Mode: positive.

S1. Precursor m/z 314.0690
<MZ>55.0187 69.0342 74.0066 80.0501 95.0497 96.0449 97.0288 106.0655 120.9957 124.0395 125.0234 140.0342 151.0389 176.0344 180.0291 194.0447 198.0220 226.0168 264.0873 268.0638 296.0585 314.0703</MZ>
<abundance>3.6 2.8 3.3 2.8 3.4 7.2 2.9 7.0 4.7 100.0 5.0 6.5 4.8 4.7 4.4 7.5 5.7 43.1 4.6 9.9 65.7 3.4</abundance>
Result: C13H16NO6S+; most likely C13H15NO6S as [M+H]+. No structure assigned. Collision energy 27.5.
Peaks:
  96.0449 C5H6NO+
  106.0655 C7H8N+
  120.9957 C3H5O3S+ (C10H11NO3 lost)
  124.0395 C6H6NO2+ (C7H10O4S lost)
  125.0234 C6H5O3+ (C7H11NO3S lost)
  140.0342 C6H6NO3+ (C7H10O3S lost)
  151.0389 C8H7O3+ (C5H9NO3S lost)
  176.0344 C9H6NO3+ (C4H10O3S lost)
  180.0291 C8H6NO4+ (C5H10O2S lost)
  194.0447 C9H8NO4+ (C4H8O2S lost)
  198.0220 C8H8NO3S+ (C5H8O3 lost)
  226.0168 C9H8NO4S+ (C4H8O2 lost)
  264.0873 C13H14NO5+ (H2OS lost)
  268.0638 C12H14NO4S+ (CH2O2 lost)
  296.0585 C13H14NO5S+ (H2O lost)
  314.0703 precursor

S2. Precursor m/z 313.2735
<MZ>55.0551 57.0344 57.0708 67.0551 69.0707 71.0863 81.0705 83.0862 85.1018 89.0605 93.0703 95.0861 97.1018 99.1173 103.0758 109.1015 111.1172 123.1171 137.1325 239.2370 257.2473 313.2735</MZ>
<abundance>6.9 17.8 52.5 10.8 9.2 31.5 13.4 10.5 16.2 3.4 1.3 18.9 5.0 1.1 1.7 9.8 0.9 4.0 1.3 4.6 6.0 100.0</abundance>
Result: Probably MG 16:0, C19H38O4, as [M+H-H2O]+. Collision energy 27.5.
Peaks:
  55.0551 C4H7+
  57.0344 C3H5O+
  57.0708 C4H9+
  67.0551 C5H7+
  69.0707 C5H9+
  71.0863 C5H11+
  81.0705 C6H9+
  83.0862 C6H11+
  85.1018 C6H13+
  95.0861 C7H11+
  97.1018 C7H13+
  109.1015 C8H13+
  123.1171 C9H15+ (C10H22O3 lost)
  239.2370 C16H31O+ (C3H6O2 lost)
  257.2473 C16H33O2+ (C3H4O lost)
  313.2735 precursor

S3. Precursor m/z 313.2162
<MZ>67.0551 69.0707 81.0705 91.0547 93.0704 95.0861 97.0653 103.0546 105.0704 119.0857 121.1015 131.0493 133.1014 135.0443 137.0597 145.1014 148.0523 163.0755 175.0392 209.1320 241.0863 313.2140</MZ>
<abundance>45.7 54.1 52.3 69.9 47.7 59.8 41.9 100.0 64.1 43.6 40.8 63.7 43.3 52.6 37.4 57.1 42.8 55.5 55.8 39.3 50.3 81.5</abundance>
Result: Ranked ion formulas (unconfirmed): C21H29O2+, score 0.65. Under C21H29O2+: fragment formulas: 209.1320 C16H17+, 163.0755 C10H11O2+, 145.1014 C11H13+, 137.0597 C8H9O2+, 135.0443 C8H7O2+, 133.1014 C10H13+, 131.0493 C9H7O+, 121.1015 C9H13+, 119.0857 C9H11+, 105.0704 C8H9+, 103.0546 C8H7+, 97.0653 C6H9O+, 95.0861 C7H11+, 93.0704 C7H9+, 91.0547 C7H7+, 81.0705 C6H9+, 69.0707 C5H9+, 67.0551 C5H7+. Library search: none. Collision energy 27.5.

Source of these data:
Species named by the depositors: Lonicera japonica
Acquired on: Q Exactive
Dataset: Reference metabolome of Lonicera japonica, several tissues, redundant spectra removed
